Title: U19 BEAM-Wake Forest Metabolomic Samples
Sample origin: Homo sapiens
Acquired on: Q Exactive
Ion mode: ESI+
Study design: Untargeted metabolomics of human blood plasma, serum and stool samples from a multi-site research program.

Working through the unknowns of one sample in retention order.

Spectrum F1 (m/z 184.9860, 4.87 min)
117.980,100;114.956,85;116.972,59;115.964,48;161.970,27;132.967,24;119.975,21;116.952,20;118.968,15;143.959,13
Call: Likely inorganic or metal-containing ion. (p = 0.80)

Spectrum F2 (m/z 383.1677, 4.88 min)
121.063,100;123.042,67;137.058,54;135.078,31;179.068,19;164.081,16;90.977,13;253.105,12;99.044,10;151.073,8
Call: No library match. Formula candidates: C17H28NaO8+ (score 0.60, explains 75%). Top candidate: [M+Na]+ of C17H28O8. Under C17H28NaO8+: assigned ions: 253.105 C11H18NaO5+, 179.068 C8H12NaO3+, 151.073 C7H12NaO2+, 137.058 C6H10NaO2+, 135.078 C7H12NaO+, 123.042 C5H8NaO2+, 121.063 C6H10NaO+, 99.044 C5H7O2+.

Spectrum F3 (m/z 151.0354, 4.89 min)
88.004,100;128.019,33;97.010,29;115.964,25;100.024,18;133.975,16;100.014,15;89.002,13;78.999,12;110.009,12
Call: Likely magnesium adduct ion: MgC5H7N2O2+. A better scan would help confirm this. (p = 0.77)

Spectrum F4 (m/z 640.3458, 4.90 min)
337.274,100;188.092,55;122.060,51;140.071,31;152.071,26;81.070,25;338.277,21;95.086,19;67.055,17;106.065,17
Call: Likely formula C29H54NO12P ([M+H]+, ion C29H55NO12P+). (p = 0.90).
Assigned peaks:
- 67.055 = C5H7+
- 81.070 = C6H9+
- 95.086 = C7H11+
- 106.065 = C7H8N+
- 122.060 = C7H8NO+
- 140.071 = C7H10NO2+
- 152.071 = C8H10NO2+
- 188.092 = C8H14NO4+
- 337.274 = C21H37O3+
Possible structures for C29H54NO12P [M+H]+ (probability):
- CCCCCC=CCC=CCCCCCCCC(=O)OCC(O)COP(=O)(O)OCCNCC1(O)OCC(O)C(O)C1O 0.39
- CCCCCC=CCC=CCCCCCCCC(=O)OC(CO)COP(=O)(O)OCCNCC1(O)OCC(O)C(O)C1O 0.27
- Hexosyl LPE 18:2, CCCCCC=CCC=CCCCCCCCC(=O)OC(CO)COP(=O)(O)OCCNC1OC(CO)C(O)C(O)C1O 0.06
- none of these 0.28

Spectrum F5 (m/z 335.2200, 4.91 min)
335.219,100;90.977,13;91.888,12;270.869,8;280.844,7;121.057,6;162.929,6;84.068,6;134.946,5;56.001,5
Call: Ion formula C18H32NaO4+; adduct and structure open. A better scan would help confirm this.

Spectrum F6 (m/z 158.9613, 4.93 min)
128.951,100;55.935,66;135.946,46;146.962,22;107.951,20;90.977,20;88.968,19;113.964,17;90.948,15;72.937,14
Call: Likely inorganic or metal-containing ion. (p = 0.80)

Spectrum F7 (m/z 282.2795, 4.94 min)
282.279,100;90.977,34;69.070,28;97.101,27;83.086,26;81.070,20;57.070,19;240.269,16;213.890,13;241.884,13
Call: Ion formula C18H36NO+; adduct and structure open. (p = 0.97).
Assigned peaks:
- 57.070 = C4H9+
- 69.070 = C5H9+
- 81.070 = C6H9+
- 83.086 = C6H11+
- 97.101 = C7H13+
- 240.269 = C16H34N+
- 282.279 = C18H36NO+ (precursor)

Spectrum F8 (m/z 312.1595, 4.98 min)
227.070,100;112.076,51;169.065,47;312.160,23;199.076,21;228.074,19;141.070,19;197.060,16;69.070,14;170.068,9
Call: [M+H]+ of C19H21NO3, probably Piperettine, O=C(C=CC=CC=Cc1ccc2c(c1)OCO2)N1CCCCC1. (p = 0.72).
Assigned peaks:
- 69.070 = C5H9+
- 112.076 = C6H10NO+
- 141.070 = C11H9+
- 169.065 = C12H9O+
- 197.060 = C13H9O2+
- 199.076 = C13H11O2+
- 227.070 = C14H11O3+
- 312.160 = C19H22NO3+ (precursor)
Possible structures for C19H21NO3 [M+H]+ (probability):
- Piperettine, O=C(C=CC=CC=Cc1ccc2c(c1)OCO2)N1CCCCC1 0.72
- none of these 0.28

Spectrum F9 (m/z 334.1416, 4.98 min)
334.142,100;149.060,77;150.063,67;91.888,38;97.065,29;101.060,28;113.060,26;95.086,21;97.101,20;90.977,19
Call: Tentatively Piperettine, O=C(C=CC=CC=Cc1ccc2c(c1)OCO2)N1CCCCC1 (C19H21NO3, [M+Na]+). Likely class: Benzodioxoles. This ion alone may not settle the call. (p = 0.67).
Assigned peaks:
- 95.086 = C7H11+
- 97.065 = C6H9O+
- 97.101 = C7H13+
- 101.060 = C5H9O2+
- 113.060 = C6H9O2+
- 149.060 = C9H9O2+
- 334.142 = C19H21NNaO3+ (precursor)

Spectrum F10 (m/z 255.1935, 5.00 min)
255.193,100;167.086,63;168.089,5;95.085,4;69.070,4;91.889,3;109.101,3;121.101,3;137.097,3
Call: Ion formula C13H28NaO3+; adduct and structure open. This ion alone may not settle the call.

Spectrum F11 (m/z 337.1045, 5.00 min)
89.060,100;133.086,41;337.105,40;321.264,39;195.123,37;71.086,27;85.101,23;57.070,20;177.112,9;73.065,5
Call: Tentative composition C18H18NaO5+. This ion alone may not settle the call. (p = 0.67).
Assigned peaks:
- 57.070 = C4H9+
- 71.086 = C5H11+
- 73.065 = C4H9O+
- 85.101 = C6H13+
- 337.105 = C18H18NaO5+ (precursor)

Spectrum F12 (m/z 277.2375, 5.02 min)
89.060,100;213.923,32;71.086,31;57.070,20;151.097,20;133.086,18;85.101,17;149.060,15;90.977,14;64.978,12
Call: Tentatively 2-[2-(2-nonoxyethoxy)ethoxy]ethanol, CCCCCCCCCOCCOCCOCCO (C15H32O4, [M+H]+). (p = 0.65).
Assigned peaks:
- 57.070 = C4H9+
- 71.086 = C5H11+
- 85.101 = C6H13+
- 151.097 = C6H15O4+
Possible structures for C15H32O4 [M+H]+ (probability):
- 2-[2-(2-nonoxyethoxy)ethoxy]ethanol, CCCCCCCCCOCCOCCOCCO 0.65
- none of these 0.35

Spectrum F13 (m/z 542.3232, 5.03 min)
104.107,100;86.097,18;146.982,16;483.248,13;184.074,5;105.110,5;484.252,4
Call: Likely formula C26H50NO7P ([M+Na]+, ion C26H50NNaO7P+). (p = 0.97).
Assigned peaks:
- 86.097 = C5H12N+
- 104.107 = C5H14NO+
- 146.982 = C2H5NaO4P+
- 483.248 = C23H41NaO7P+

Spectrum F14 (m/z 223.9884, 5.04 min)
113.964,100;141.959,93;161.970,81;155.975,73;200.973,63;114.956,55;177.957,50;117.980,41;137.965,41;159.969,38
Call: Likely inorganic or metal-containing ion. (p = 0.80)

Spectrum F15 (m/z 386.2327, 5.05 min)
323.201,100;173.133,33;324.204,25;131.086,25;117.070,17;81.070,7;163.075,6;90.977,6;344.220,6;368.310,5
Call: Tentatively CC(C(=O)O)c1ccc(CCCCCc2ccc(C(C)C(=O)O)cc2)cc1 (C23H28O4, [M+NH4]+). (p = 0.52).
Assigned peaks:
- 81.070 = C6H9+
- 117.070 = C9H9+
- 131.086 = C10H11+
- 163.075 = C10H11O2+
- 173.133 = C13H17+
- 323.201 = C22H27O2+
Possible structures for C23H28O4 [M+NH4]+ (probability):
- CC(C(=O)O)c1ccc(CCCCCc2ccc(C(C)C(=O)O)cc2)cc1 0.52
- 2-[4-[7-[4-(carboxymethyl)phenyl]heptyl]phenyl]acetic acid, O=C(O)Cc1ccc(CCCCCCCc2ccc(CC(=O)O)cc2)cc1 0.09
- CC(C(=O)O)c1ccc(CC(C)(C)Cc2ccc(C(C)C(=O)O)cc2)cc1 0.05
- none of these 0.34
